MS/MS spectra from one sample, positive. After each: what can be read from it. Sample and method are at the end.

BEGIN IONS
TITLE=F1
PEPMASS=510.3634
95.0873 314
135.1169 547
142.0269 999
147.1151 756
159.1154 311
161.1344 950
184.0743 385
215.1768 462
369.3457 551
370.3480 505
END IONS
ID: Losses from the precursor: C2H8NO4P to 369.3457. Fragments with one fitting formula: 95.0873 C7H11+. Formula: undetermined. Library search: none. Retention time: 5.1 min.

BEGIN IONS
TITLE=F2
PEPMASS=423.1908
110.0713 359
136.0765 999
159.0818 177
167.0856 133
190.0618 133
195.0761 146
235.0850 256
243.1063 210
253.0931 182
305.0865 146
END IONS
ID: Formula: undetermined. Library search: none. Retention time: 1.6 min.

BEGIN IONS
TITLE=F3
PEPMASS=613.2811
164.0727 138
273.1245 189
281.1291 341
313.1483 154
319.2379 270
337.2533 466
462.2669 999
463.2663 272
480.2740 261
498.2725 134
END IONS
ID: Ion formula probably C26H49N2O10S2+. Estimated probability 0.66. Retention time: 2.7 min.
Chance of each structure for C26H45NO10S2 [M+NH4]+: 3-Sulfocholyltaurine, CC(CCC(=O)NCCS(=O)(=O)O)C1CCC2C3C(O)CC4CC(OS(=O)(=O)O)CCC4(C)C3CC(O)C12C 23% | CC(CCC(=O)NCCS(=O)(=O)O)C1CCC2C3C(OS(=O)(=O)O)CC4CC(O)CCC4(C)C3CC(O)C12C 6% | CC(CCC(=O)NCCS(=O)(=O)O)C1CCC2C3C(OS(=O)(=O)O)C(O)C4CC(O)CCC4(C)C3CCC12C 3% | other 68%
Assigned peaks: 164.0727 C9H10NO2+ | 273.1245 C15H17N2O3+ | 281.1291 C17H17N2O2+ | 319.2379 C19H31N2O2+

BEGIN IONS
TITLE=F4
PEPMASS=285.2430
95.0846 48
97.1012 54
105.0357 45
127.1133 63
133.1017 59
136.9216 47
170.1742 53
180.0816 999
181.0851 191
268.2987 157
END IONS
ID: Fragments with one fitting formula: 127.1133 C8H15O+, 97.1012 C7H13+. Formula: undetermined. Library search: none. Retention time: 4.3 min.

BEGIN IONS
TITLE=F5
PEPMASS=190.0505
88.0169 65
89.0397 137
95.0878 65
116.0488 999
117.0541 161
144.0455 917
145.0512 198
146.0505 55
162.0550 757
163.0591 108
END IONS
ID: [M+H]+ of C10H7NO3, probably Kynurenic acid, O=C(O)c1cc(=O)c2ccccc2[nH]1. Class: Quinolines and derivatives. Estimated probability 0.75. Retention time: 2.2 min.
Chance of each structure for C10H7NO3 [M+H]+: Kynurenic acid, O=C(O)c1cc(=O)c2ccccc2[nH]1 75% | 8-hydroxy-2-quinolinecarboxylic acid, O=C(O)c1ccc2cccc(O)c2n1 5% | other 20%
Assigned peaks: 89.0397 C7H5+ | 116.0488 C8H6N+ (C2H2O3 lost) | 144.0455 C9H6NO+ (CH2O2 lost) | 162.0550 C9H8NO2+ (CO lost)

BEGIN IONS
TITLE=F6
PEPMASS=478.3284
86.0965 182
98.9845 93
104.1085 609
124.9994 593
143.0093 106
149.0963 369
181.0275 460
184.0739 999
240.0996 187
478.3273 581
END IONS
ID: A weak lead: LPC O-16:2, C24H48NO6P, [M+H]+. Estimated probability 0.53. Retention time: 3.4 min.
Assigned peaks: 86.0965 C5H12N+ | 98.9845 H4O4P+ | 104.1085 C5H14NO+ | 124.9994 C2H6O4P+ | 143.0093 C2H8O5P+ | 149.0963 C10H13O+ | 184.0739 C5H15NO4P+ | 240.0996 C8H19NO5P+ | 478.3273 C24H49NO6P+ (precursor)

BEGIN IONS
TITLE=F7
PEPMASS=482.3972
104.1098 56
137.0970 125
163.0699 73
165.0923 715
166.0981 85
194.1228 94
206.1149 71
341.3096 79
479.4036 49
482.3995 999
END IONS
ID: Formula: undetermined. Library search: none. Retention time: 5.7 min.

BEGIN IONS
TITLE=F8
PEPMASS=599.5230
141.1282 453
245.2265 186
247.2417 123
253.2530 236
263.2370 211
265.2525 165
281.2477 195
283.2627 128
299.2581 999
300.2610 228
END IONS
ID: Formula candidates: C36H71O6+ (94% of fragment height). The first would be C36H70O6 as [M+H]+. Assuming C36H71O6+: fragment formulas: 299.2581 C18H35O3+, 283.2627 C18H35O2+, 281.2477 C18H33O2+, 265.2525 C18H33O+, 263.2370 C18H31O+, 253.2530 C17H33O+, 247.2417 C18H31+, 245.2265 C18H29+, 141.1282 C9H17O+. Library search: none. Retention time: 4.8 min.

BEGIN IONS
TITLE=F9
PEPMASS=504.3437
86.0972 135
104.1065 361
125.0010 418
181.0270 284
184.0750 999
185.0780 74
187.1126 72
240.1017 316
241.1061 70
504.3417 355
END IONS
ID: A weak lead: LPC O-18:3, C26H50NO6P, [M+H]+. Estimated probability 0.52. Retention time: 3.5 min.
Assigned peaks: 86.0972 C5H12N+ | 104.1065 C5H14NO+ | 125.0010 C2H6O4P+ | 181.0270 C5H10O5P+ | 187.1126 C13H15O+ | 504.3417 C26H51NO6P+ (precursor)

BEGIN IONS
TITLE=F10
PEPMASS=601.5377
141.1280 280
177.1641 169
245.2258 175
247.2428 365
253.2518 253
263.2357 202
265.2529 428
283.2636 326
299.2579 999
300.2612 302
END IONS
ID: Ion formula probably C36H73O6+. Estimated probability 0.65. Retention time: 4.8 min.
Assigned peaks: 141.1280 C9H17O+ | 177.1641 C13H21+ | 245.2258 C18H29+ | 247.2428 C18H31+ | 253.2518 C17H33O+ | 263.2357 C18H31O+ | 265.2529 C18H33O+ | 283.2636 C18H35O2+ | 299.2579 C18H35O3+

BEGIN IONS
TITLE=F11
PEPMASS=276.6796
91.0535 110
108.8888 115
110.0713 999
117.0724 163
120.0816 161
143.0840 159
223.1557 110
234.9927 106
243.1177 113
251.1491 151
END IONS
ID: Formula: undetermined. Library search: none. Retention time: 2.0 min.

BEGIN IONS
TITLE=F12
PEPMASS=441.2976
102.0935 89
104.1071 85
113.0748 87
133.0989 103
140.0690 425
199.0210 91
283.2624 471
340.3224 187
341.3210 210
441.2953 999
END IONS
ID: Composition C26H42NaO4+; not identified further. Another ion of the same compound would help confirm this. Retention time: 4.8 min.

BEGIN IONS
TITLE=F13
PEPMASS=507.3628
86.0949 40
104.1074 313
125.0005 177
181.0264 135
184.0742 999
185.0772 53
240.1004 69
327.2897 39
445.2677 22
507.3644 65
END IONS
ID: Probably LPC O-18:2, C26H52NO6P, as [M+H]+. What was isolated is the M+1 isotope of that ion. Estimated probability 0.88. Retention time: 3.8 min.

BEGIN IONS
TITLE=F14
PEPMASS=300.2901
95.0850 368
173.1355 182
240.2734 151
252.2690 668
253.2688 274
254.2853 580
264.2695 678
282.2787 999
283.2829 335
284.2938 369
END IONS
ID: Likely formula C18H37NO2 ([M+H]+, ion C18H38NO2+). Estimated probability 0.82. Retention time: 3.6 min.
Assigned peaks: 95.0850 C7H11+ | 252.2690 C17H34N+ (CH4O2 lost) | 254.2853 C17H36N+ (CH2O2 lost) | 264.2695 C18H34N+ (2 H2O lost) | 282.2787 C18H36NO+ (H2O lost)

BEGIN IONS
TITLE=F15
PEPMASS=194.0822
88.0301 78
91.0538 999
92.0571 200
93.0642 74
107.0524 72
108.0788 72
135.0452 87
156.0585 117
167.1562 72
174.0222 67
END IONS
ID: Composition C10H12NO3+; not identified further. This scan alone may not settle the call. Estimated probability 0.94. Retention time: 1.9 min.
Assigned peaks: 91.0538 C7H7+ | 135.0452 C8H7O2+ (C2H5NO lost)

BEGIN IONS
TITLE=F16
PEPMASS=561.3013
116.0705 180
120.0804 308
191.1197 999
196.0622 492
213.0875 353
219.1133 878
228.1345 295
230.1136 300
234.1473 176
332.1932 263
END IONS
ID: Fragments with one fitting formula: 116.0705 C5H10NO2+. Formula: undetermined. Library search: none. Retention time: 2.0 min.

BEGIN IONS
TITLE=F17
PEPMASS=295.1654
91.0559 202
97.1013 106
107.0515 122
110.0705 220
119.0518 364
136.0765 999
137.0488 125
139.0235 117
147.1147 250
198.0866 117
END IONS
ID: Likely formula C15H22N2O4 ([M+H]+, ion C15H23N2O4+). Estimated probability 0.76. Retention time: 1.8 min.
Assigned peaks: 91.0559 C7H7+ | 97.1013 C7H13+ | 136.0765 C8H10NO+ | 147.1147 C6H15N2O2+

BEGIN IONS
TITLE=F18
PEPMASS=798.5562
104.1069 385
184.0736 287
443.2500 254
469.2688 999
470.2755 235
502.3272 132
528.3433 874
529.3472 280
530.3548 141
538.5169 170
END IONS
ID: Ion formula probably C40H81NO12P+. This scan alone may not settle the call. Retention time: 4.0 min.

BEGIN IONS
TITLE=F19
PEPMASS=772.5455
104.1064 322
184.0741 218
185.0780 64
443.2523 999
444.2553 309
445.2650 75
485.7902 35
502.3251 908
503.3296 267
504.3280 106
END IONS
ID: Ion formula probably C42H79NO9P+. This scan alone may not settle the call. Retention time: 3.9 min.

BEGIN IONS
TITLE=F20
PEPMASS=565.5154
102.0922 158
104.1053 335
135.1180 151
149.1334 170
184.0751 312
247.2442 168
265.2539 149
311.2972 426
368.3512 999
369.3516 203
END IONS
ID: Fragments with one fitting formula: 149.1334 C11H17+, 135.1180 C10H15+. Formula: undetermined. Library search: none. Retention time: 6.3 min.

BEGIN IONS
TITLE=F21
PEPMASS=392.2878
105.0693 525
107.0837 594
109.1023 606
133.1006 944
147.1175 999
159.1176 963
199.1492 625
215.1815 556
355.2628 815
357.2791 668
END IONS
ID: Likely 12-Ketolithocholic acid, CC(CCC(=O)O)C1CCC2C3CCC4CC(O)CCC4(C)C3CC(=O)C12C or a close isomer (C24H38O4, [M+H]+). What was isolated is the M+1 isotope of that ion. Estimated probability 0.75. Retention time: 2.9 min.

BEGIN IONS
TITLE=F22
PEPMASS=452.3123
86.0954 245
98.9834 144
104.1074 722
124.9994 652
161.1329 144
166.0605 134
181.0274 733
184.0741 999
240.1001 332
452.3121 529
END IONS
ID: A weak lead: LPC O-14:1, C22H46NO6P, [M+H]+. Estimated probability 0.65. Retention time: 3.2 min.
Assigned peaks: 86.0954 C5H12N+ | 98.9834 H4O4P+ | 104.1074 C5H14NO+ | 124.9994 C2H6O4P+ | 161.1329 C12H17+ | 184.0741 C5H15NO4P+ | 240.1001 C8H19NO5P+ | 452.3121 C22H47NO6P+ (precursor)

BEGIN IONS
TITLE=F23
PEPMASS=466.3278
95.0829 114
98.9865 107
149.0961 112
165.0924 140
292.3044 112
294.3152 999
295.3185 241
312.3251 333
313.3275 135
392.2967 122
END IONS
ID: A weak lead: LPE O-18:1, C23H48NO6P, [M+H]+. Estimated probability 0.59. Retention time: 4.8 min.
Assigned peaks: 149.0961 C10H13O+ | 165.0924 C10H13O2+ | 294.3152 C20H40N+ | 312.3251 C20H42NO+ | 392.2967 C20H43NO4P+ (C3H6O2 lost)

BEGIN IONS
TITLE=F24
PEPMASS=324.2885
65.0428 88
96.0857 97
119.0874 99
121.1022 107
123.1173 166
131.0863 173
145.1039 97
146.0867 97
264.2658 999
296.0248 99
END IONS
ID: Ion formula probably C20H38NO2+. Much of the strong signal is not assigned to this ion. Retention time: 4.2 min.

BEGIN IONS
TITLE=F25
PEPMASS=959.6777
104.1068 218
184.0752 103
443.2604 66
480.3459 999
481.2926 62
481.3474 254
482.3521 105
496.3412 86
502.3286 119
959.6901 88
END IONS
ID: Ion formula probably C48H101N2O12P2+. Estimated probability 0.63. Retention time: 3.8 min.
Assigned peaks: 104.1068 C5H14NO+ | 959.6901 C48H101N2O12P2+ (precursor)

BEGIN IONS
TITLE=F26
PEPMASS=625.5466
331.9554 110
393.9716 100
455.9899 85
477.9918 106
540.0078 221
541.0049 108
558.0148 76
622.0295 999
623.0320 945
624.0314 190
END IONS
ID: Composition C37H73N2O5+; not identified further. This scan alone may not settle the call. Much of the strong signal is not assigned to this ion. Retention time: 5.1 min.

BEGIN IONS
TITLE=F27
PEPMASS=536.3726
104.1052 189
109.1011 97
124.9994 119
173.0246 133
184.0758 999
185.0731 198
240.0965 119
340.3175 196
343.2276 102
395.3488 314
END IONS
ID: Ion formula probably C27H55NO7P+. Class: Glycerophospholipids. Estimated probability 0.59. Retention time: 5.1 min.
Assigned peaks: 109.1011 C8H13+ | 124.9994 C2H6O4P+ | 184.0758 C12H10NO+ | 343.2276 C15H36O6P+

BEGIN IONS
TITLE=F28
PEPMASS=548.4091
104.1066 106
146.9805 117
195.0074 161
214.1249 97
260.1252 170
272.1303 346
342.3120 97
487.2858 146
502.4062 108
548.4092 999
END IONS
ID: Ion formula probably C29H59NO6P+. This scan alone may not settle the call. Retention time: 5.3 min.

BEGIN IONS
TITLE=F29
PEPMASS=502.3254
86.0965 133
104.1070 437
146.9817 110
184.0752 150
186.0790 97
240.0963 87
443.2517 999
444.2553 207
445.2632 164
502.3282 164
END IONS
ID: A weak lead: LPC O-16:1, C24H50NO6P, [M+Na]+. Estimated probability 0.59. Retention time: 3.7 min.
Assigned peaks: 86.0965 C5H12N+ | 104.1070 C5H14NO+ | 146.9817 C2H5NaO4P+ | 443.2517 C21H41NaO6P+ (C3H9N lost) | 502.3282 C24H50NNaO6P+ (precursor)

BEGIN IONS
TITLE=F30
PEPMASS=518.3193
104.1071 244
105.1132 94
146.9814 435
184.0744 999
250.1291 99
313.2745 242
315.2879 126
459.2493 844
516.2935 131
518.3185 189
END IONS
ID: Ion formula probably C24H50NNaO7P+. Estimated probability 0.80. Retention time: 4.0 min.
Assigned peaks: 104.1071 C5H14NO+ | 146.9814 C2H5NaO4P+ | 313.2745 C19H37O3+ | 315.2879 C19H39O3+ | 459.2493 C21H41NaO7P+ (C3H9N lost) | 518.3185 C24H50NNaO7P+ (precursor)

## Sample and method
Organism: Mus musculus
Mass spectrometer: impact
Study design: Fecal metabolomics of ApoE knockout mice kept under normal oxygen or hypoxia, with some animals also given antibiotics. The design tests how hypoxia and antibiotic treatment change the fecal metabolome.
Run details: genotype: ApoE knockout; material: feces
Data set: ApoE-Knockout Mice Hypoxia Antibiotics
Keywords: Fecal, Mouse, Hypoxia
